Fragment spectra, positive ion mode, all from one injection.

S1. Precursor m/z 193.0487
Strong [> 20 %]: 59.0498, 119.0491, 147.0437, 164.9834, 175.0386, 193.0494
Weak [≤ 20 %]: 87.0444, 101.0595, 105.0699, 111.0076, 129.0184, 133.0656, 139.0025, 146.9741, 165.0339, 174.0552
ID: Ion C10H9O4+, likely [M+H]+ of C10H8O4; structure open. Elutes at 421 s.
Assigned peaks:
105.0699 C8H9+ (C2O4 lost)
111.0076 C5H3O3+ (C5H6O lost)
119.0491 C8H7O+ (C2H2O3 lost)
129.0184 C5H5O4+ (C5H4 lost)
147.0437 C9H7O2+ (CH2O2 lost)
175.0386 C10H7O3+ (H2O lost)
193.0494 C10H9O4+ (precursor)

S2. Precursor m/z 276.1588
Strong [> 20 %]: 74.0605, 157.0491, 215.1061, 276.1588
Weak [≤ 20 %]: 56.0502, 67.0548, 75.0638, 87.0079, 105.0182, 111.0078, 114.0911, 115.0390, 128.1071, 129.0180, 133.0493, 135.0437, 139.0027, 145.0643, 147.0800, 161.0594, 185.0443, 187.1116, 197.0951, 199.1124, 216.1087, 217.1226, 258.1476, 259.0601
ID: Ion C16H22NO3+, likely [M+H]+ of C16H21NO3; structure open. Elutes at 450 s.
Assigned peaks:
56.0502 C3H6N+
74.0605 C3H8NO+
111.0078 C5H3O3+
114.0911 C6H12NO+
115.0390 C5H7O3+
135.0437 C8H7O2+
187.1116 C13H15O+ (C3H7NO2 lost)
197.0951 C14H13O+ (C2H9NO2 lost)
215.1061 C14H15O2+ (C2H7NO lost)
258.1476 C16H20NO2+ (H2O lost)
276.1588 C16H22NO3+ (precursor)
Possible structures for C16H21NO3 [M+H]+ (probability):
0.21 4-Hydroxypropranolol, CC(C)NCC(O)COc1ccc(O)c2ccccc12
0.79 other

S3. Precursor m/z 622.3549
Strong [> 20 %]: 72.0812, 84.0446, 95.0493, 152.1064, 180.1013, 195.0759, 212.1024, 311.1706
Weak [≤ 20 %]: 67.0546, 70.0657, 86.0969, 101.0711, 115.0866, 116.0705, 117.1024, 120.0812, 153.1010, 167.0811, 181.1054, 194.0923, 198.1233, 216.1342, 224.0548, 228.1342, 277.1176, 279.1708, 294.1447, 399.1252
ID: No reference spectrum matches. No confident formula. Low-mass fragments fit 120.0812 C8H10N+, 117.1024 C5H13N2O+, 116.0705 C5H10NO2+, 115.0866 C5H11N2O+, 101.0711 C4H9N2O+, 95.0493 C6H7O+, 86.0969 C5H12N+, 84.0446 C4H6NO+, 72.0812 C4H10N+, 70.0657 C4H8N+, 67.0546 C5H7+. Often a marker: 84.0446 (glutamate or glutamine fragment), 70.0657 (proline immonium); isomers are possible. Elutes at 441 s.

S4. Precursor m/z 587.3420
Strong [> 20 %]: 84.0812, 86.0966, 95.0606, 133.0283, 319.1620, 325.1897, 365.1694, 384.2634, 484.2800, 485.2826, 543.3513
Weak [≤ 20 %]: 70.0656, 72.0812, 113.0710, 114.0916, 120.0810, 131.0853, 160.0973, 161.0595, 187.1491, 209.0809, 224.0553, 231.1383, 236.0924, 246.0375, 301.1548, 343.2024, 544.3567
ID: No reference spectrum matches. Candidate ion formulas, none certain: C31H47N4O7+ 0.09. Neutral losses: C8H13NO5 to 384.2634. Low-mass fragments fit 131.0853 C10H11+, 120.0810 C8H10N+, 114.0916 C6H12NO+, 95.0606 C5H7N2+, 86.0966 C5H12N+, 84.0812 C5H10N+, 72.0812 C4H10N+, 70.0656 C4H8N+. Often a marker: 86.0966 (leucine or isoleucine immonium), 84.0812 (lysine or pipecolate immonium); isomers are possible. Elutes at 436 s.

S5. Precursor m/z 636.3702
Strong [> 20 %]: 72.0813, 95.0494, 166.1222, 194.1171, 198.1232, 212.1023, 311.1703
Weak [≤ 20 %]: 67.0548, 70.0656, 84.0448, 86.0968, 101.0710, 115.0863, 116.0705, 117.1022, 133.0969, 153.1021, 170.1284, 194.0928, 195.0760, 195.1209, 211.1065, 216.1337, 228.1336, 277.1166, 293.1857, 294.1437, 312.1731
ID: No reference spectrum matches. No confident formula. Low-mass fragments fit 153.1021 C8H13N2O+, 117.1022 C5H13N2O+, 116.0705 C5H10NO2+, 115.0863 C5H11N2O+, 101.0710 C4H9N2O+, 95.0494 C6H7O+, 84.0448 C4H6NO+, 72.0813 C4H10N+, 70.0656 C4H8N+, 67.0548 C5H7+. Often a marker: 84.0448 (glutamate or glutamine fragment); isomers are possible. Elutes at 448 s.

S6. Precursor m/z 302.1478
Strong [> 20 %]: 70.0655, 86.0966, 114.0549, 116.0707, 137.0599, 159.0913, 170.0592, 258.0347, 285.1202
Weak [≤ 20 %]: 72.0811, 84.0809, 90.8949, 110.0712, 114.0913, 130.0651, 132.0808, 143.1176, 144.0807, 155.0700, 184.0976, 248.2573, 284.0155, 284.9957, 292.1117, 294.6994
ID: [M+H]+ of C16H19N3O3; probably trp-pro, NC(Cc1c[nH]c2ccccc12)C(=O)N1CCCC1C(=O)O or a near isomer. Likely class: Carboxylic acids and derivatives. Elutes at 430 s.
Assigned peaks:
70.0655 C4H8N+
72.0811 C4H10N+
84.0809 C5H10N+
86.0966 C5H12N+
110.0712 C5H8N3+
114.0549 C5H8NO2+
114.0913 C6H12NO+
116.0707 C5H10NO2+
130.0651 C9H8N+
132.0808 C9H10N+
137.0599 C8H9O2+
143.1176 C7H15N2O+
144.0807 C10H10N+
155.0700 C8H11O3+
159.0913 C10H11N2+
170.0592 C11H8NO+
184.0976 C9H14NO3+
Possible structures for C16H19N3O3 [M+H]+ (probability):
0.75 trp-pro, NC(Cc1c[nH]c2ccccc12)C(=O)N1CCCC1C(=O)O
0.25 other

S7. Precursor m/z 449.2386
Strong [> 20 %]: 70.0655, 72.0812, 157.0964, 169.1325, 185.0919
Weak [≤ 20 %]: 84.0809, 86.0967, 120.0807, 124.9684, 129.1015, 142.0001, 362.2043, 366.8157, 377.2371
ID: Ion C22H33N4O6+, likely [M+H]+ of C22H32N4O6; structure open. Elutes at 417 s.
Assigned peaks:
70.0655 C4H8N+
72.0812 C4H10N+
84.0809 C5H10N+
86.0967 C5H12N+
120.0807 C8H10N+
129.1015 C6H13N2O+
157.0964 C7H13N2O2+
169.1325 C9H17N2O+
185.0919 C8H13N2O3+
Possible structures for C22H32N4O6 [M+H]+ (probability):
0.08 CC(C)C(NC(=O)C1CCCN1C(=O)C(N)CO)C(=O)NC(Cc1ccccc1)C(=O)O (in silico)
0.04 CC(C)C(N)C(=O)N1CCCC1C(=O)NC(CO)C(=O)NC(Cc1ccccc1)C(=O)O (in silico)
0.88 other

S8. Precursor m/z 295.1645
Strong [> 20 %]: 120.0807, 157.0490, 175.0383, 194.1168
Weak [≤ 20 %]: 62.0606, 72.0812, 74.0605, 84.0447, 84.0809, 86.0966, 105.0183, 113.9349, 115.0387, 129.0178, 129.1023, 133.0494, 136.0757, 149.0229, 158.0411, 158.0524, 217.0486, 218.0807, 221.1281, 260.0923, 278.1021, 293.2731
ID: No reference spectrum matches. Candidate ion formulas, none certain: C15H23N2O4+ 0.16. Low-mass fragments fit 120.0807 C8H10N+, 115.0387 C5H7O3+, 74.0605 C3H8NO+. Often a marker: 120.0807 (phenylalanine immonium); isomers are possible. Elutes at 430 s.

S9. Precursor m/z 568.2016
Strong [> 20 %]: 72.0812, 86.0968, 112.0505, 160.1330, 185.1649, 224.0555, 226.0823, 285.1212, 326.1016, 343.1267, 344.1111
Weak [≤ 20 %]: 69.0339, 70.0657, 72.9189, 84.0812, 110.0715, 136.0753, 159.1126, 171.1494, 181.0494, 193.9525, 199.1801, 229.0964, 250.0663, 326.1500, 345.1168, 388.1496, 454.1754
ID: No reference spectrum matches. No confident formula. Low-mass fragments fit 171.1494 C9H19N2O+, 160.1330 C8H18NO2+, 159.1126 C7H15N2O2+, 112.0505 C4H6N3O+, 86.0968 C5H12N+, 84.0812 C5H10N+, 72.0812 C4H10N+, 70.0657 C4H8N+, 69.0339 C4H5O+. Often a marker: 86.0968 (leucine or isoleucine immonium), 70.0657 (proline immonium); isomers are possible. Elutes at 443 s.

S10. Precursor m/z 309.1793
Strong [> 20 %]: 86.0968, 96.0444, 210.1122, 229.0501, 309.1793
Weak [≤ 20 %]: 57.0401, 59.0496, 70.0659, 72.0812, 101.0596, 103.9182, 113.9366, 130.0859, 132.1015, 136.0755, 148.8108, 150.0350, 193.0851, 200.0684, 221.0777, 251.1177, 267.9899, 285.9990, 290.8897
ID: Ion C16H25N2O4+, likely [M+H]+ of C16H24N2O4; structure open. Elutes at 411 s.
Assigned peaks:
59.0496 C3H7O+
70.0659 C4H8N+
72.0812 C4H10N+
86.0968 C5H12N+
96.0444 C5H6NO+
101.0596 C5H9O2+
130.0859 C6H12NO2+
132.1015 C6H14NO2+
136.0755 C8H10NO+
193.0851 C11H13O3+
210.1122 C11H16NO3+ (C5H9NO lost)
309.1793 C16H25N2O4+ (precursor)

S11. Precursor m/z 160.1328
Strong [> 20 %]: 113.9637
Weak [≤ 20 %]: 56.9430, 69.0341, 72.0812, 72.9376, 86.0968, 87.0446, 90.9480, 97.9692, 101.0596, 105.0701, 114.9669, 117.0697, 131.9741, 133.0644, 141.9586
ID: Tentative composition C8H18NO2+. Another ion of the same compound would help confirm this. Much of the strong signal is not assigned to this ion. Elutes at 447 s.

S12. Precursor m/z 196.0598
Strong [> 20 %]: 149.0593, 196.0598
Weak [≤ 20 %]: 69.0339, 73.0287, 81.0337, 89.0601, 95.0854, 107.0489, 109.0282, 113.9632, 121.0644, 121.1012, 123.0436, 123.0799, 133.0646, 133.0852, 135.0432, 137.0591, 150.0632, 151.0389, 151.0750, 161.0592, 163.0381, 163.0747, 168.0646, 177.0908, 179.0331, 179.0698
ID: Tentative composition C9H10NO4+. Elutes at 443 s.

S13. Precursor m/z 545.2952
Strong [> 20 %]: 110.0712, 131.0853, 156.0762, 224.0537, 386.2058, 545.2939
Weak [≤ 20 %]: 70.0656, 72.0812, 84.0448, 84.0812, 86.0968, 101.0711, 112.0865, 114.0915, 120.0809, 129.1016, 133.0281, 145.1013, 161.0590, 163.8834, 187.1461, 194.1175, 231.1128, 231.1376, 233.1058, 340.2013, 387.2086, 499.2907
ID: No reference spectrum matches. Candidate ion formulas, none certain: C28H41N4O7+ 0.23. Neutral losses: CH2O2 to 499.2907. Low-mass fragments fit 156.0762 C6H10N3O2+, 131.0853 C10H11+, 120.0809 C8H10N+, 110.0712 C5H8N3+, 86.0968 C5H12N+, 84.0812 C5H10N+, 72.0812 C4H10N+, 70.0656 C4H8N+. Often a marker: 110.0712 (histidine immonium), 86.0968 (leucine or isoleucine immonium), 70.0656 (proline immonium); isomers are possible. Elutes at 439 s.

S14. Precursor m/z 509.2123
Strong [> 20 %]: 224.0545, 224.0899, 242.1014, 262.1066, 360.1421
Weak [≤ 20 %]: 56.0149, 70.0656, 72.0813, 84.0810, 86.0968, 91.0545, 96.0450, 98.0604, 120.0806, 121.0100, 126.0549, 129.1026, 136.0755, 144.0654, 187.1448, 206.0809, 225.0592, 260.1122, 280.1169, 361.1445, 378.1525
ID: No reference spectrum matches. No confident formula. Low-mass fragments fit 144.0654 C6H10NO3+, 136.0755 C8H10NO+, 126.0549 C6H8NO2+, 120.0806 C8H10N+, 98.0604 C5H8NO+, 96.0450 C5H6NO+, 86.0968 C5H12N+, 72.0813 C4H10N+, 70.0656 C4H8N+. Elutes at 440 s.

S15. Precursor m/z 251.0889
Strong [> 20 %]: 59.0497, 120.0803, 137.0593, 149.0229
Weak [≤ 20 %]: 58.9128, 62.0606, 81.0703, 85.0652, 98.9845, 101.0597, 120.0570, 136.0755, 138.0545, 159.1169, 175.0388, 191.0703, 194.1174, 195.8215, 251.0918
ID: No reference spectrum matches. No confident formula. Low-mass fragments fit 120.0803 C8H10N+, 101.0597 C5H9O2+, 59.0497 C3H7O+. Often a marker: 120.0803 (phenylalanine immonium); isomers are possible. Elutes at 430 s.

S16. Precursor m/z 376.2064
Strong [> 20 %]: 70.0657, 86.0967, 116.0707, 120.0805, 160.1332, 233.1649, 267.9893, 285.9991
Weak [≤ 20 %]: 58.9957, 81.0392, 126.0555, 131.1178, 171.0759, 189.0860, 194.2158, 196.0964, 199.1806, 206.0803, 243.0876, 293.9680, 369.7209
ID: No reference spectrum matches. No confident formula. Low-mass fragments fit 171.0759 C7H11N2O3+, 160.1332 C8H18NO2+, 131.1178 C6H15N2O+, 126.0555 C6H8NO2+, 120.0805 C8H10N+, 116.0707 C5H10NO2+, 86.0967 C5H12N+, 70.0657 C4H8N+. Often a marker: 120.0805 (phenylalanine immonium), 86.0967 (leucine or isoleucine immonium), 70.0657 (proline immonium); isomers are possible. Elutes at 420 s.

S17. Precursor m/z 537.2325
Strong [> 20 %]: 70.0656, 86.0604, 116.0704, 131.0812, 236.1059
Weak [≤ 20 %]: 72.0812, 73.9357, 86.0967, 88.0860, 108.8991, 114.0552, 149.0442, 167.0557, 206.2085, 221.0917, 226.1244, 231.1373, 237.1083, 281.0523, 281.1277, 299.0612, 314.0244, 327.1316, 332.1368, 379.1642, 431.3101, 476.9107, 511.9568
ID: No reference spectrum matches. No confident formula. Low-mass fragments fit 131.0812 C5H11N2O2+, 116.0704 C5H10NO2+, 86.0604 C4H8NO+, 70.0656 C4H8N+. Often a marker: 70.0656 (proline immonium); isomers are possible. Elutes at 429 s.

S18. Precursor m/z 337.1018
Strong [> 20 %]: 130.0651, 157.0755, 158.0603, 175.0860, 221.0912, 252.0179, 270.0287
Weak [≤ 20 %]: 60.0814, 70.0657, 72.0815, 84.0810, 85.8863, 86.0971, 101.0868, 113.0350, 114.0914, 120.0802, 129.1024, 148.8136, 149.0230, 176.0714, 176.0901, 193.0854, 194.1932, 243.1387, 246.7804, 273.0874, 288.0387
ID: Ion C15H17N2O7+, likely [M+H]+ of C15H16N2O7; structure open. Elutes at 423 s.
Assigned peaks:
60.0814 C3H10N+
70.0657 C4H8N+
72.0815 C4H10N+
84.0810 C5H10N+
86.0971 C5H12N+
113.0350 C4H5N2O2+
114.0914 C6H12NO+
120.0802 C8H10N+
130.0651 C9H8N+
149.0230 C8H5O3+
157.0755 C10H9N2+
158.0603 C10H8NO+
175.0860 C10H11N2O+
176.0714 C10H10NO2+
193.0854 C11H13O3+
221.0912 C11H13N2O3+
273.0874 C14H13N2O4+ (CH2O2 + H2O lost)

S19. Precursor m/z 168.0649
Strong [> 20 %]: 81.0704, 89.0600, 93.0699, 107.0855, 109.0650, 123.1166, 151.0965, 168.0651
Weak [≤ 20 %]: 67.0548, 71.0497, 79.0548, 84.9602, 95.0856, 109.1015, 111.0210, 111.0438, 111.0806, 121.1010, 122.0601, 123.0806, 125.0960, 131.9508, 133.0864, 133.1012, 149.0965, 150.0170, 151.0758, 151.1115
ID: Tentative composition C8H10NO3+. Elutes at 402 s.

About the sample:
Organisms in the study include: Bacteria, Fungi
MS platform: Q Exactive Plus
Preparation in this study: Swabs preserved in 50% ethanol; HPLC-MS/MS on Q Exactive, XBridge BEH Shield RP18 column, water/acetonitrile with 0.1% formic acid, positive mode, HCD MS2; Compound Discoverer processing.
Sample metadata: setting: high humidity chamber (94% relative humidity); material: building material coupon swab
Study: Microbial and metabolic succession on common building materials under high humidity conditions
